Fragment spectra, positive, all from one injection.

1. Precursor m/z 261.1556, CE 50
84.0807 : 100 = C5H10N+ loss of C5H11N3O4,
70.0651 : 67 = C4H8N+ loss of C6H13N3O4,
60.0554 : 9,
85.0842 : 7,
175.1194 : 5 = C6H15N4O2+ loss of C4H6O2,
129.1020 : 4 = C6H13N2O+ loss of C4H8N2O3,
112.0869 : 4 = C5H10N3+ loss of C5H11NO4,
245.1231 : 3,
115.0864 : 3,
244.1410 : 3,
60.8983 : 3,
67.0415 : 2,
143.9742 : 2,
116.0717 : 2,
250.9200 : 2
Assignment: Likely formula C10H20N4O4 ([M+H]+, ion C10H21N4O4+). (p = 0.78). Retention time: 15.0 min.

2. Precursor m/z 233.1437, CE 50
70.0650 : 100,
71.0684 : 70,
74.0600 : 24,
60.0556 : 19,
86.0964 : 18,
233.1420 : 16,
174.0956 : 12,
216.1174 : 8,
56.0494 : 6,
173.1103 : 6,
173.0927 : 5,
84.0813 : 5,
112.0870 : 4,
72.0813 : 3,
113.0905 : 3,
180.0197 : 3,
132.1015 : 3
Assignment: Tentatively Arginylglycine, N=C(N)NCCCC(N)C(=O)NCC(=O)O or a related isomer (C8H17N5O3, [M+H]+). The selected precursor is its M+1 isotope peak. (p = 0.58). Retention time: 15.0 min.

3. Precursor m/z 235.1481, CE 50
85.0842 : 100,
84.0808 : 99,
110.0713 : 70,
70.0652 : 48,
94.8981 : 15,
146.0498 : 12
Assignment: Likely formula C9H19N3O4 ([M+H]+, ion C9H20N3O4+). The selected precursor is its M+1 isotope peak. (p = 0.91). Retention time: 15.0 min.

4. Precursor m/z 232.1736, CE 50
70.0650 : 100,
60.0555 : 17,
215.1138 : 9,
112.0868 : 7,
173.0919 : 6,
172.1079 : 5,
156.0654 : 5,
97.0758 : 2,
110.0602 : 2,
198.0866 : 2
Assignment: Likely formula C11H22N2O3 ([M+H]+, ion C11H23N2O3+). The selected precursor is its M+1 isotope peak. (p = 0.81) The spectrum may be mixed. Retention time: 15.0 min.

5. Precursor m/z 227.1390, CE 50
82.0653 : 100 = C5H8N+ loss of C6H11NO3,
181.1341 : 84 = C10H17N2O+ loss of CH2O2,
86.0967 : 56 = C5H12N+ loss of C6H7NO3,
70.0650 : 44 = C4H8N+ loss of C7H11NO3,
114.0555 : 44 = C5H8NO2+ loss of C6H11NO,
58.0650 : 36 = C3H8N+ loss of C8H11NO3,
68.0498 : 34 = C4H6N+ loss of C7H13NO3,
72.0807 : 32 = C4H10N+ loss of C7H9NO3,
179.2227 : 30,
227.1395 : 30 = C11H19N2O3+ precursor,
211.9652 : 27
Assignment: Likely formula C11H18N2O3 ([M+H]+, ion C11H19N2O3+). (p = 0.84). Retention time: 15.0 min.
Candidates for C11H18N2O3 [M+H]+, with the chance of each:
- 10% CC(C)C(NC(=O)C1=NCCCC1)C(=O)O (in silico)
- 90% other

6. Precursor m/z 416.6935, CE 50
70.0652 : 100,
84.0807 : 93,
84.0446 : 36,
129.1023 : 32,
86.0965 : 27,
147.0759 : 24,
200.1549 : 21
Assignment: By mass alone: 147.0759 C5H11N2O3+, 129.1023 C6H13N2O+, 86.0965 C5H12N+, 84.0807 C5H10N+, 84.0446 C4H6NO+, 70.0652 C4H8N+. The spectrum may be mixed. Retention time: 15.0 min.

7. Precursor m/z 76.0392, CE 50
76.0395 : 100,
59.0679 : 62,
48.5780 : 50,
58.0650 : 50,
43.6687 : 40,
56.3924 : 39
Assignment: Best ion formula, uncertain: C2H6NO2+. Much of the strong signal is not assigned to this ion. Retention time: 15.0 min.

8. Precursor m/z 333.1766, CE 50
84.0807 : 100 = C5H10N+,
91.0541 : 20 = C7H7+,
129.1028 : 12 = C6H13N2O+,
92.0575 : 10,
58.0651 : 8 = C3H8N+,
70.0652 : 5 = C4H8N+,
241.2726 : 5,
333.1775 : 4 = C13H25N4O6+ precursor,
82.1021 : 4,
216.2681 : 3,
59.9360 : 3
Assignment: Likely formula C13H24N4O6 ([M+H]+, ion C13H25N4O6+). (p = 0.84). Retention time: 15.0 min.

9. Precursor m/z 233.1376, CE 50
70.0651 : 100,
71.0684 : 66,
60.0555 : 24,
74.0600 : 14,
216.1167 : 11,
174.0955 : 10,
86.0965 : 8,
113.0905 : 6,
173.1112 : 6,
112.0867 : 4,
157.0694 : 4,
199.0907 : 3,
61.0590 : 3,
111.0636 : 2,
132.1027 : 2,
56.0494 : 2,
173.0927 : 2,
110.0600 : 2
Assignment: By mass alone: 86.0965 C5H12N+, 74.0600 C3H8NO+, 70.0651 C4H8N+. The spectrum may be mixed. Retention time: 15.0 min.

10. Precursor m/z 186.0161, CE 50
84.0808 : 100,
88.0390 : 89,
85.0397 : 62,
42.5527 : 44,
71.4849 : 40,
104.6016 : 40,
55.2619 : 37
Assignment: Ion formula C5H9KNO4+; adduct and structure open. Another ion of the same compound would help confirm this. Much of the strong signal is not assigned to this ion. Retention time: 15.1 min.

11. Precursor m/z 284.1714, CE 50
110.0713 : 100 = C5H8N3+ loss of C7H14N2O3,
84.0807 : 53 = C5H10N+,
156.0761 : 39 = C6H10N3O2+ loss of C6H12N2O,
92.9151 : 8
Assignment: [M+H]+ of C12H21N5O3; probably lysylhistidine, NCCCCC(N)C(=O)NC(Cc1cnc[nH]1)C(=O)O or a near isomer. (p = 0.71). Retention time: 15.1 min.
Candidates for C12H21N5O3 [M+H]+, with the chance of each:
- 71% lysylhistidine, NCCCCC(N)C(=O)NC(Cc1cnc[nH]1)C(=O)O
- 29% other

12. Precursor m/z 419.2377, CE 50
178.0594 : 100,
70.0652 : 80 = C4H8N+,
282.1792 : 77 = C12H25N3NaO3+ loss of C6H7N3O,
317.3160 : 66
Assignment: Likely formula C18H32N6O4 ([M+Na]+, ion C18H32N6NaO4+). Likely class: Polypeptides. A better scan would help confirm this. (p = 0.92). Retention time: 15.1 min.
Candidates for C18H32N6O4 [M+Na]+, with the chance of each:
- 6% CCC(C)C(NC(=O)C(N)CCCCN)C(=O)NC(Cc1cnc[nH]1)C(=O)O
- 3% CC(C)CC(N)C(=O)NC(CCCCN)C(=O)NC(Cc1cnc[nH]1)C(=O)O
- 3% CC(C)CC(NC(=O)C(N)CCCCN)C(=O)NC(Cc1cnc[nH]1)C(=O)O
- 88% other

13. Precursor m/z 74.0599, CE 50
74.0600 : 100 = C3H8NO+ precursor,
56.0494 : 81 = C3H6N+ loss of H2O,
57.0334 : 42 = C3H5O+ loss of NH3,
46.0653 : 5 = C2H8N+ loss of CO,
45.9652 : 4,
53.4300 : 3,
55.4800 : 3
Assignment: Likely formula C3H7NO ([M+H]+, ion C3H8NO+). (p = 0.89). Retention time: 15.1 min.
Candidates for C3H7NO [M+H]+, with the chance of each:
- 39% Aminoacetone, CC(=O)CN
- 9% Propanamide, CCC(N)=O
- 3% 2-aminoprop-2-en-1-ol, C=C(N)CO
- 49% other

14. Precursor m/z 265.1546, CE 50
120.0806 : 100 = C8H10N+ loss of C6H11NO3,
72.0809 : 51 = C4H10N+ loss of C10H11NO3,
79.0677 : 13,
145.8241 : 12,
133.0732 : 12,
161.8283 : 12,
155.0767 : 11
Assignment: Best ion formula, uncertain: C14H21N2O3+. Likely class: Carboxylic acids and derivatives. (p = 0.73). Retention time: 15.1 min.
Candidates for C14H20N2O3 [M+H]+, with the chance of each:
- 19% Valylphenylalanine, CC(C)C(N)C(=O)NC(Cc1ccccc1)C(=O)O
- 4% Phenylalanylvaline, CC(C)C(NC(=O)C(N)Cc1ccccc1)C(=O)O
- 77% other

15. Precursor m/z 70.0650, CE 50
70.0650 : 100 = C4H8N+ precursor,
43.0541 : 1 = C3H7+ loss of HCN,
68.0494 : 1,
41.0385 : 1 = C3H5+ loss of CH3N
Assignment: Ion formula C4H8N+; adduct and structure open. (p = 0.99). Retention time: 15.1 min.

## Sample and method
Sample origin: Escherichia coli
Mass spectrometer: Thermo Orbitrap Exploris 240
Strain: clinical isolate
Time: 0 h
Dose: 4x MIC
Material: culture supernatant
Dataset: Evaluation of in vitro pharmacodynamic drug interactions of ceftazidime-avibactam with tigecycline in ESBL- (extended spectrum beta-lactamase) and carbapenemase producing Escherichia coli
